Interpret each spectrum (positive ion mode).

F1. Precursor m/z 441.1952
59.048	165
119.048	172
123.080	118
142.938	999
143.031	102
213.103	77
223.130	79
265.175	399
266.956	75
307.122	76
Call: Low-mass fragments fit 59.048 C3H7O+.

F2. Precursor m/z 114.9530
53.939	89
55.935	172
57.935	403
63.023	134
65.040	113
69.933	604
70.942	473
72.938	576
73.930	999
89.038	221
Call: Reads as inorganic or metal-containing ion. Estimated probability 0.80.

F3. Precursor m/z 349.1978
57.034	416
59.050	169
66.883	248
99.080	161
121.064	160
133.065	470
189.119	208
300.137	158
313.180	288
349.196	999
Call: Low-mass fragments fit 59.050 C3H7O+, 57.034 C3H5O+.

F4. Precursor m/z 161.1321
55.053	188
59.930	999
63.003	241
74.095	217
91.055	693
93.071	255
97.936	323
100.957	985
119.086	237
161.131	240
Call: Ion formula probably C12H17+. Some main peaks are unassigned, so the spectrum may be mixed.

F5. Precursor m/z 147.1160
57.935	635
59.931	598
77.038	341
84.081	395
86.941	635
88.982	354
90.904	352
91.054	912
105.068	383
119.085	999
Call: Losses from the precursor: C2H4 to 119.085, C3H6 to 105.068, C4H8 to 91.054. Low-mass fragments fit 91.054 C7H7+.

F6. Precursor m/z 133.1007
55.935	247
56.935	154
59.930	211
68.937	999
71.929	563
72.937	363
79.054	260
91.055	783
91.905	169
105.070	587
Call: The ion is C10H13+. Some main peaks are unassigned, so the spectrum may be mixed.

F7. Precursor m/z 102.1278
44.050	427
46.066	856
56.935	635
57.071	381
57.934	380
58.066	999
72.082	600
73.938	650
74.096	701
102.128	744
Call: The ion is C6H16N+. This scan alone may not settle the call.

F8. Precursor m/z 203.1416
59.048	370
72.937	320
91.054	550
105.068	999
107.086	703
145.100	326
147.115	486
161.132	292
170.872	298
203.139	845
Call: Low-mass fragments fit 161.132 C12H17+, 145.100 C11H13+, 107.086 C8H11+, 91.054 C7H7+.

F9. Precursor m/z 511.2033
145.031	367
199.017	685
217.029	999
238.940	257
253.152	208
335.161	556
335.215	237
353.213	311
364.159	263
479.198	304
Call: No annotation.

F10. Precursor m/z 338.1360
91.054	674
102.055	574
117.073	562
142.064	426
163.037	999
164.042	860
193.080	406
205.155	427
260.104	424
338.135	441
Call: Low-mass fragments fit 142.064 C10H8N+, 102.055 C4H8NO2+, 91.054 C7H7+.

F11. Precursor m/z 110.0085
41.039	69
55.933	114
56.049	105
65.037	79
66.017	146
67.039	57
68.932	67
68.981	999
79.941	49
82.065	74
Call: Reads as inorganic or metal-containing ion. Estimated probability 0.80.

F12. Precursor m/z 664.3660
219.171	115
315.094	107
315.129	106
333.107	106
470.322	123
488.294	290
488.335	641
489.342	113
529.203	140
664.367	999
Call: Losses from the precursor: C6H8O6 to 488.335.

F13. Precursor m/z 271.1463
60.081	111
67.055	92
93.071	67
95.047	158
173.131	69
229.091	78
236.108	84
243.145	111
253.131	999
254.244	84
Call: Ion formula probably C14H24O3P+. This spectrum alone may not be enough to confirm it. Some main peaks are unassigned, so the spectrum may be mixed.

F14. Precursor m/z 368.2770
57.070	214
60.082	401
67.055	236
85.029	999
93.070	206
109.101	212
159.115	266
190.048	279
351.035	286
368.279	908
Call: Low-mass fragments fit 109.101 C8H13+, 93.070 C7H9+, 85.029 C4H5O2+, 67.055 C5H7+, 60.082 C3H10N+, 57.070 C4H9+.

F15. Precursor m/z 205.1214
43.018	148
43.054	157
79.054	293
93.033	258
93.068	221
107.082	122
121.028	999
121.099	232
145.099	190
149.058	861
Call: Ion formula probably C13H17O2+. Estimated probability 0.54.
Annotated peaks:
  m/z 43.018 C2H3O+ (C11H14O lost)
  m/z 43.054 C3H7+ (C10H10O2 lost)
  m/z 79.054 C6H7+ (C7H10O2 lost)
  m/z 93.033 C6H5O+ (C7H12O lost)
  m/z 121.028 C7H5O2+ (C6H12 lost)
  m/z 149.058 C9H9O2+ (C4H8 lost)

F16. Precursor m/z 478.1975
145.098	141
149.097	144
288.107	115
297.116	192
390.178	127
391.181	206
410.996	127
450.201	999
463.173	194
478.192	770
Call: Losses from the precursor: CO to 450.201. Low-mass fragments fit 149.097 C10H13O+.

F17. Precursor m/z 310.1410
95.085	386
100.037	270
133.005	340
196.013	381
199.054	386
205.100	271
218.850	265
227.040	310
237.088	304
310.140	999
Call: Ion formula probably C17H21NNaO3+. Estimated probability 0.54.
Annotated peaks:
  m/z 95.085 C7H11+
  m/z 100.037 C2H7NNaO2+
  m/z 237.088 C14H14NaO2+ (C3H7NO lost)
  m/z 310.140 precursor

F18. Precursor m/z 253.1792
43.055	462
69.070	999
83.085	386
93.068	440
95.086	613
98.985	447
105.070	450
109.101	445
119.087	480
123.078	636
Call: Likely formula C15H24O3 ([M+H]+, ion C15H25O3+).

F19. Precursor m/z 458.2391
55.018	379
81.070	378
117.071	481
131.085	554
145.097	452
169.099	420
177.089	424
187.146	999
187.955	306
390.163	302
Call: Low-mass fragments fit 131.085 C10H11+, 81.070 C6H9+, 55.018 C3H3O+.

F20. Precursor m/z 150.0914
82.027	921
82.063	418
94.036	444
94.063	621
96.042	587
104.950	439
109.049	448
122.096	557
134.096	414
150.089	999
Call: Losses from the precursor: CO to 122.096. Low-mass fragments fit 134.096 C9H12N+, 122.096 C8H12N+.

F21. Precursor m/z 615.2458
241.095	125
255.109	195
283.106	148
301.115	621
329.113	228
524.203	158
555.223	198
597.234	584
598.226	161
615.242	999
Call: Ion formula probably C33H35N4O8+. Estimated probability 0.57.
Annotated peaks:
  m/z 241.095 C11H15NO5+•
  m/z 283.106 C16H15N2O3+
  m/z 301.115 C11H17N4O6+
  m/z 329.113 C17H17N2O5+
  m/z 555.223 C31H31N4O6+ (C2H4O2 lost)
  m/z 597.234 C33H33N4O7+ (H2O lost)
  m/z 615.242 precursor

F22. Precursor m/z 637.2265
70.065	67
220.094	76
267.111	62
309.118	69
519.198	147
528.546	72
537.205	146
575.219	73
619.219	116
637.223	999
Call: Low-mass fragments fit 70.065 C4H8N+.

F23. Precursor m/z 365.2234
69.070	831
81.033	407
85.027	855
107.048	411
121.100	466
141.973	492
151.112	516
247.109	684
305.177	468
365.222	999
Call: Low-mass fragments fit 69.070 C5H9+.

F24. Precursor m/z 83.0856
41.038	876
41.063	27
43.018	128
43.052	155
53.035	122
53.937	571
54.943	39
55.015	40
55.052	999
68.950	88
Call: The ion is C6H11+. This scan alone may not settle the call. Some main peaks are unassigned, so the spectrum may be mixed.

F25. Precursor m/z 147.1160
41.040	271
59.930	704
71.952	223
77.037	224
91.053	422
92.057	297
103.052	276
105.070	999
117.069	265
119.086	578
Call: Ion formula probably C11H15+. This spectrum alone may not be enough to confirm it. Some main peaks are unassigned, so the spectrum may be mixed.

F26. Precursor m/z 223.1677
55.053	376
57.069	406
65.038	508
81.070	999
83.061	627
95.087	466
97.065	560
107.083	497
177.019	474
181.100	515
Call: Ion formula probably C14H23O2+. This spectrum alone may not be enough to confirm it. Some main peaks are unassigned, so the spectrum may be mixed.

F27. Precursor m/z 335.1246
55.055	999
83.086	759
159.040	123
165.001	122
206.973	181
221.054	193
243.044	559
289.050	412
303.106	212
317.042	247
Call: Low-mass fragments fit 83.086 C6H11+, 55.055 C4H7+.

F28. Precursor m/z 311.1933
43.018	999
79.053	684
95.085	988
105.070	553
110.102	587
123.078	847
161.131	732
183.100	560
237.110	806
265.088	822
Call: Low-mass fragments fit 105.070 C8H9+, 95.085 C7H11+, 43.018 C2H3O+.

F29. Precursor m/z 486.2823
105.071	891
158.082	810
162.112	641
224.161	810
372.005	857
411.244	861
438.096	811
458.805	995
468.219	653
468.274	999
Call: Not annotated.

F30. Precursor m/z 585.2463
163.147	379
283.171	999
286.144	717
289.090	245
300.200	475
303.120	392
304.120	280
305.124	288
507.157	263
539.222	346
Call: Unknown.

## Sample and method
Source: Homo sapiens
Instrument: 6545 Q-TOF LC/MS
Title: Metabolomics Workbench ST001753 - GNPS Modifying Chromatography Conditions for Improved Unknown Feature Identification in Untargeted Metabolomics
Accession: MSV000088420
